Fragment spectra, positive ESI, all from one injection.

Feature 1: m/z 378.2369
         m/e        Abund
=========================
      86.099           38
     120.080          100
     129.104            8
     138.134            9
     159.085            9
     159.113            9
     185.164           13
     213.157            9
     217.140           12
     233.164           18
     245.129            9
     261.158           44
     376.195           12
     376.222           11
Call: Tentative composition C20H32N3O4+. (p = 0.64). tR 190 s.
Candidates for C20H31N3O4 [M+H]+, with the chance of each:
  Phe-Leu-Val, CC(C)CC(NC(=O)C(N)Cc1ccccc1)C(=O)NC(C(=O)O)C(C)C, p=0.21
  Phe-Ile-Val, CCC(C)C(NC(=O)C(N)Cc1ccccc1)C(=O)NC(C(=O)O)C(C)C, p=0.13
  Leu-Phe-Val, CC(C)CC(N)C(=O)NC(Cc1ccccc1)C(=O)NC(C(=O)O)C(C)C, p=0.08
  Ile-Phe-Val, CCC(C)C(N)C(=O)NC(Cc1ccccc1)C(=O)NC(C(=O)O)C(C)C, p=0.04
  none of these, p=0.54
Peaks:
  261.158 C15H21N2O2+
  245.129 C14H17N2O2+
  233.164 C14H21N2O+
  185.164 C10H21N2O+
  159.113 C7H15N2O2+
  120.080 C8H10N+

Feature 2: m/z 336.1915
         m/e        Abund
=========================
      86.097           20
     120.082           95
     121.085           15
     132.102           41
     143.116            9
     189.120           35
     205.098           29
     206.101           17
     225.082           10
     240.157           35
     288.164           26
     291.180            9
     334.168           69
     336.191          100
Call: Composition C17H26N3O4+; not identified further. This scan alone may not settle the call. tR 175 s.

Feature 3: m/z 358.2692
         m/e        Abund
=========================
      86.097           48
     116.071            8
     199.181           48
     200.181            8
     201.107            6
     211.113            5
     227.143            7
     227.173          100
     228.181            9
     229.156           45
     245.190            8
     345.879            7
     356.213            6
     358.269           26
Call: Composition C18H36N3O4+; not identified further. This scan alone may not settle the call. tR 183 s.

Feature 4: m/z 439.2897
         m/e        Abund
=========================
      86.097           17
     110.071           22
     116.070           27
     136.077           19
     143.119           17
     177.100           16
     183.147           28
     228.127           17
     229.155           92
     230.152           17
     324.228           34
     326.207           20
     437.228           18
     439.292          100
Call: Likely formula C22H38N4O5 ([M+H]+, ion C22H39N4O5+). This scan alone may not settle the call. (p = 0.87). tR 181 s.
Candidates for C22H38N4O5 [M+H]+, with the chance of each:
  CCC(C)C(N)C(=O)N1CCCC1C(=O)NC(CC(C)C)C(=O)N1CCCC1C(=O)O (in silico), p=0.06
  CC(C)CC(N)C(=O)N1CCCC1C(=O)NC(CC(C)C)C(=O)N1CCCC1C(=O)O (in silico), p=0.05
  CCC(C)C(NC(=O)C1CCCN1C(=O)C(N)CC(C)C)C(=O)N1CCCC1C(=O)O (in silico), p=0.03
  none of these, p=0.86
Peaks:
  439.292 C22H39N4O5+ (precursor)
  326.207 C16H28N3O4+
  324.228 C17H30N3O3+
  230.152 C13H18N4+•
  229.155 C11H21N2O3+
  116.070 C5H10NO2+
  110.071 C5H8N3+
  86.097 C5H12N+

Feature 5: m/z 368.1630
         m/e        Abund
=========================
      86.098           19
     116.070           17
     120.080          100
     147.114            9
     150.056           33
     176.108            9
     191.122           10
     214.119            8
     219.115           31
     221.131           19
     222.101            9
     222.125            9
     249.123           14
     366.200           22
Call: Likely formula C17H25N3O4S ([M+H]+, ion C17H26N3O4S+). (p = 0.84). tR 158 s.
Candidates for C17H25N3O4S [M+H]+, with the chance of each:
  Phe-Ala-Met, CSCCC(NC(=O)C(C)NC(=O)C(N)Cc1ccccc1)C(=O)O, p=0.33
  Ala-Phe-Met, CSCCC(NC(=O)C(Cc1ccccc1)NC(=O)C(C)N)C(=O)O, p=0.17
  Phe-Met-Ala, CSCCC(NC(=O)C(N)Cc1ccccc1)C(=O)NC(C)C(=O)O, p=0.05
  none of these, p=0.45
Peaks:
  249.123 C13H17N2O3+
  221.131 C9H21N2O2S+
  219.115 C9H19N2O2S+
  214.119 C9H16N3O3+
  120.080 C8H10N+
  116.070 C5H10NO2+

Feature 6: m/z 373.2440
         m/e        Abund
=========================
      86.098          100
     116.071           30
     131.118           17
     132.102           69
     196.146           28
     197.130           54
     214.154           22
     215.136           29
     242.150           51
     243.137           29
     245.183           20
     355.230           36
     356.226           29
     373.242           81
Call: Composition C17H33N4O5+; not identified further. This scan alone may not settle the call. tR 160 s.

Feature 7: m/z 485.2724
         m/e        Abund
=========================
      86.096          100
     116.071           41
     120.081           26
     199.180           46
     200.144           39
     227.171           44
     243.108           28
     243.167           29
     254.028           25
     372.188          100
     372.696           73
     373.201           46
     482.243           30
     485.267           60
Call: Fragments with one fitting formula: 120.081 C8H10N+, 116.071 C5H10NO2+, 86.096 C5H12N+. tR 191 s.

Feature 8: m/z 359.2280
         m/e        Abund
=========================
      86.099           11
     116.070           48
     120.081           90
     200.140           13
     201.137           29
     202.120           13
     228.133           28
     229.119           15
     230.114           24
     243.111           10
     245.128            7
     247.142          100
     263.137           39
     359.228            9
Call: Tentative composition C16H31N4O5+. (p = 0.59). tR 159 s.
Peaks:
  359.228 C16H31N4O5+ (precursor)
  247.142 C14H19N2O2+
  245.128 C14H17N2O2+
  229.119 C10H17N2O4+
  228.133 C10H18N3O3+
  201.137 C13H17N2+
  120.081 C8H10N+
  116.070 C5H10NO2+

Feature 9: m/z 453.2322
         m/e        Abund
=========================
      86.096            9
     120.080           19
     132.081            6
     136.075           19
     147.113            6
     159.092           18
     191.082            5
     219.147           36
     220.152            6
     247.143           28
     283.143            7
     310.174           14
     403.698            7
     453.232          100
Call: Fragments with one fitting formula: 159.092 C10H11N2+, 132.081 C9H10N+, 120.080 C8H10N+, 86.096 C5H12N+. tR 192 s.

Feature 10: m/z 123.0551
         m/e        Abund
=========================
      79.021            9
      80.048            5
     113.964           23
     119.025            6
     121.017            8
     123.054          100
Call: Likely formula C6H6N2O ([M+H]+, ion C6H7N2O+). tR 178 s.

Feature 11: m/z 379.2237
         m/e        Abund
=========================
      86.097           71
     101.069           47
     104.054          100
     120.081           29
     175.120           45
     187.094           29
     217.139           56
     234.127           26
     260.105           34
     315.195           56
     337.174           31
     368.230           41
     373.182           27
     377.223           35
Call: Fragments with one fitting formula: 120.081 C8H10N+, 86.097 C5H12N+. tR 170 s.

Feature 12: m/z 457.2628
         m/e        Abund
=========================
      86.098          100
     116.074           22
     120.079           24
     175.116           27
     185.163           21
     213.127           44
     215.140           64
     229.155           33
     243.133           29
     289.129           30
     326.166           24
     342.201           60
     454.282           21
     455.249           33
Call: Tentative composition C21H37N4O7+. This scan alone may not settle the call. tR 169 s.

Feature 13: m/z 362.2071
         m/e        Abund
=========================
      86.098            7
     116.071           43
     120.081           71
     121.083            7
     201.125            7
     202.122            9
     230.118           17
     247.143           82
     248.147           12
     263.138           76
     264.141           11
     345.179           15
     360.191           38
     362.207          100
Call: Tentatively Val-Phe-Pro, CC(C)C(N)C(=O)NC(Cc1ccccc1)C(=O)N1CCCC1C(=O)O or a related isomer (C19H27N3O4, [M+H]+). (p = 0.51). tR 163 s.
Peaks:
  362.207 C19H28N3O4+ (precursor)
  345.179 C19H25N2O4+ (NH3 lost)
  263.138 C14H19N2O3+ (C5H9NO lost)
  247.143 C14H19N2O2+
  230.118 C14H16NO2+
  202.122 C13H16NO+
  120.081 C8H10N+
  116.071 C5H10NO2+

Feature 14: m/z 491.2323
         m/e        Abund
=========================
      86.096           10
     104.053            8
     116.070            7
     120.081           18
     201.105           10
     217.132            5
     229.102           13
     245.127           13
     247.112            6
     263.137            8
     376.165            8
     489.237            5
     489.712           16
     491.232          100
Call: Tentative composition C24H35N4O5S+. (p = 0.58). tR 191 s.
Candidates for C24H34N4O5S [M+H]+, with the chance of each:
  CSCCC(N)C(=O)N1CCCC1C(=O)NC(Cc1ccccc1)C(=O)N1CCCC1C(=O)O (in silico), p=0.09
  CSCCC(NC(=O)C1CCCN1C(=O)C(N)Cc1ccccc1)C(=O)N1CCCC1C(=O)O (in silico), p=0.03
  none of these, p=0.88
Peaks:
  491.232 C24H35N4O5S+ (precursor)
  376.165 C22H22N3O3+
  245.127 C14H17N2O2+
  229.102 C18H13+
  201.105 C9H17N2OS+
  120.081 C8H10N+
  116.070 C5H10NO2+
  104.053 C4H10NS+
  86.096 C5H12N+

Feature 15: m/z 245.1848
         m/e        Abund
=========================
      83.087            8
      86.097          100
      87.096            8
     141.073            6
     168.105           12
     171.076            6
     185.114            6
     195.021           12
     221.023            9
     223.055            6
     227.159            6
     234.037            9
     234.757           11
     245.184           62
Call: Likely formula C12H24N2O3 ([M+H]+, ion C12H25N2O3+). tR 182 s.

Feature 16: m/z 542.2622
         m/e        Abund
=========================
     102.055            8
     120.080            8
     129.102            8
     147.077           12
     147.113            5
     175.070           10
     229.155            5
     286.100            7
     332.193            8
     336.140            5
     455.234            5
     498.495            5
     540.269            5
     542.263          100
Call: Fragments with one fitting formula: 129.102 C6H13N2O+, 120.080 C8H10N+, 102.055 C4H8NO2+. tR 162 s.

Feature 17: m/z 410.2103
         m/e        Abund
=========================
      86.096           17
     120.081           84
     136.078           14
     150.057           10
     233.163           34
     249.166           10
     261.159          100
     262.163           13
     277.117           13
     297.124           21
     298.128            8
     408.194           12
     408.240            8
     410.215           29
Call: Likely formula C20H31N3O4S ([M+H]+, ion C20H32N3O4S+). (p = 0.80). tR 188 s.
Candidates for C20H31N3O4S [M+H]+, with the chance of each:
  Phe-Leu-Met, CSCCC(NC(=O)C(CC(C)C)NC(=O)C(N)Cc1ccccc1)C(=O)O, p=0.19
  Leu-Phe-Met, CSCCC(NC(=O)C(Cc1ccccc1)NC(=O)C(N)CC(C)C)C(=O)O, p=0.11
  Phe-Ile-Met, CCC(C)C(NC(=O)C(N)Cc1ccccc1)C(=O)NC(CCSC)C(=O)O, p=0.11
  Ile-Phe-Met, CCC(C)C(N)C(=O)NC(Cc1ccccc1)C(=O)NC(CCSC)C(=O)O, p=0.09
  none of these, p=0.50
Peaks:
  277.117 C14H17N2O4+
  261.159 C15H21N2O2+
  249.166 C16H25S+
  150.057 C5H12NO2S+
  120.081 C8H10N+
  86.096 C5H12N+

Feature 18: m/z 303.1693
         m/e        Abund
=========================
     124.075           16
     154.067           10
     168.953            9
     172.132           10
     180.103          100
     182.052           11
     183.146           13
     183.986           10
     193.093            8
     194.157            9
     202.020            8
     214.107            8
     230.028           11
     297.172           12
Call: Tentative composition C17H23N2O3+. This scan alone may not settle the call. tR 196 s.

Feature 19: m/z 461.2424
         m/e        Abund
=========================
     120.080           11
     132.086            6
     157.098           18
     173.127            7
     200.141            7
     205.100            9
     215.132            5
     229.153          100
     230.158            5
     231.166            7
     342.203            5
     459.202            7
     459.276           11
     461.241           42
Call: Likely formula C20H36N4O6S ([M+H]+, ion C20H37N4O6S+). Likely class: Carboxylic acids and derivatives. This scan alone may not settle the call. (p = 0.89). tR 184 s.
Candidates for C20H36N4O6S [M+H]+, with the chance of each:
  CCC(C)C(NC(=O)C1CCCN1C(=O)C(CCSC)NC(=O)C(N)C(C)O)C(=O)O (in silico), p=0.10
  CSCCC(NC(=O)C(N)C(C)O)C(=O)N1CCCC1C(=O)NC(CC(C)C)C(=O)O (in silico), p=0.05
  none of these, p=0.85
Peaks:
  461.241 C20H37N4O6S+ (precursor)
  229.153 C11H21N2O3+
  215.132 C9H19N4S+
  205.100 C8H17N2O2S+
  173.127 C8H17N2O2+
  157.098 C7H13N2O2+
  120.080 C8H10N+

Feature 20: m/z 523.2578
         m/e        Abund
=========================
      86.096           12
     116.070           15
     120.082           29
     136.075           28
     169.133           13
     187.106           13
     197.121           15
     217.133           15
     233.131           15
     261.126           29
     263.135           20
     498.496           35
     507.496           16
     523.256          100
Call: Fragments with one fitting formula: 116.070 C5H10NO2+, 86.096 C5H12N+. tR 194 s.

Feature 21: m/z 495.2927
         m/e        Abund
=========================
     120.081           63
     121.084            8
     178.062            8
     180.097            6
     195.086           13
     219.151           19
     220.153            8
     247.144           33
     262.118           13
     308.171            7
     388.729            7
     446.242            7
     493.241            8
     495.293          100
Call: Fragments with one fitting formula: 120.081 C8H10N+. tR 199 s.

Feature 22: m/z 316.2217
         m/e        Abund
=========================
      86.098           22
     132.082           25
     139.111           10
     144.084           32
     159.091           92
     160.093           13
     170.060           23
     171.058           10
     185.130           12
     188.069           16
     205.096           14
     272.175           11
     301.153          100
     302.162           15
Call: Composition C15H30N3O4+; not identified further. This scan alone may not settle the call. Some main peaks are unassigned, so the spectrum may be mixed. tR 167 s.

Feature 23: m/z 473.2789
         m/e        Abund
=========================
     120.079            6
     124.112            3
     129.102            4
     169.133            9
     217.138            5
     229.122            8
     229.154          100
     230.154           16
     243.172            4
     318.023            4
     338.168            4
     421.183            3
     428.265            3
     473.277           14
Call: Likely formula C22H40N4O5S ([M+H]+, ion C22H41N4O5S+). This scan alone may not settle the call. (p = 0.75). tR 189 s.
Peaks:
  473.277 C22H41N4O5S+ (precursor)
  230.154 C15H20NO+
  229.154 C11H21N2O3+
  229.122 C15H17O2+
  169.133 C9H17N2O+
  129.102 C6H13N2O+

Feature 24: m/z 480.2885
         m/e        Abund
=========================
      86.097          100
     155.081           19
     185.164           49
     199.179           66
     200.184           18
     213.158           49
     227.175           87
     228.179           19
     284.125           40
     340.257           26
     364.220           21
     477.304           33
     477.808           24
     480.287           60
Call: Fragments with one fitting formula: 155.081 C7H11N2O2+, 86.097 C5H12N+. tR 196 s.

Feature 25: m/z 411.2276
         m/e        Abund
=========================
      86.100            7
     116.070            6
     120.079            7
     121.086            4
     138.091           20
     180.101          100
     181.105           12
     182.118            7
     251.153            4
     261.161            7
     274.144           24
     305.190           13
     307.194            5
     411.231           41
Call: Likely formula C24H30N2O4 ([M+H]+, ion C24H31N2O4+). (p = 0.82). tR 190 s.
Peaks:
  411.231 C24H31N2O4+ (precursor)
  305.190 C22H25O+
  274.144 C16H20NO3+
  261.161 C15H21N2O2+
  251.153 C17H19N2+
  182.118 C10H16NO2+
  180.101 C10H14NO2+
  138.091 C8H12NO+
  116.070 C5H10NO2+

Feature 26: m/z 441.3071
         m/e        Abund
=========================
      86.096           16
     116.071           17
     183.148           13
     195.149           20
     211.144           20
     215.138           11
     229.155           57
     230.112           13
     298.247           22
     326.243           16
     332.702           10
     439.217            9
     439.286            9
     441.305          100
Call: Tentative composition C22H41N4O5+. (p = 0.53). tR 172 s.
Peaks:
  441.305 C22H41N4O5+ (precursor)
  326.243 C17H32N3O3+
  298.247 C16H32N3O2+
  230.112 C9H16N3O4+
  229.155 C11H21N2O3+
  215.138 C10H19N2O3+
  211.144 C11H19N2O2+
  195.149 C11H19N2O+
  183.148 C10H19N2O+
  116.071 C5H10NO2+
  86.096 C5H12N+

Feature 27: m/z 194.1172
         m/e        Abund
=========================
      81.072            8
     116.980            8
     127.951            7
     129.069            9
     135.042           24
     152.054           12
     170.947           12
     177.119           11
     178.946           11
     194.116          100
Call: Tentative composition C11H16NO2+. tR 193 s.

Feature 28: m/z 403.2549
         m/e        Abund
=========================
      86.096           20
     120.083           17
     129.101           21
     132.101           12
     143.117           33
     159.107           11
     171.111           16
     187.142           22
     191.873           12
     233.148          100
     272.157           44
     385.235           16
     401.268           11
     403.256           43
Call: Composition C18H35N4O6+; not identified further. This scan alone may not settle the call. tR 169 s.

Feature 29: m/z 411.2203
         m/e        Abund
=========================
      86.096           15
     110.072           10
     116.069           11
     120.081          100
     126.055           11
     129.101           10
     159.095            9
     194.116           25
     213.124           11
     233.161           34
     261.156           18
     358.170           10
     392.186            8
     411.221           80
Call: Fragments with one fitting formula: 126.055 C6H8NO2+, 120.081 C8H10N+, 86.096 C5H12N+. tR 176 s.

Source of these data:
Organism or sample type: Mus musculus
Mass spectrometer: maXis
Preparation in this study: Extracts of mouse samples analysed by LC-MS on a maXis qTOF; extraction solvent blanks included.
Model: MUP-uPA
Genotype: wild type
Data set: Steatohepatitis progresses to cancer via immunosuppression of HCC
Keywords: HCC, NAFLD, NASH
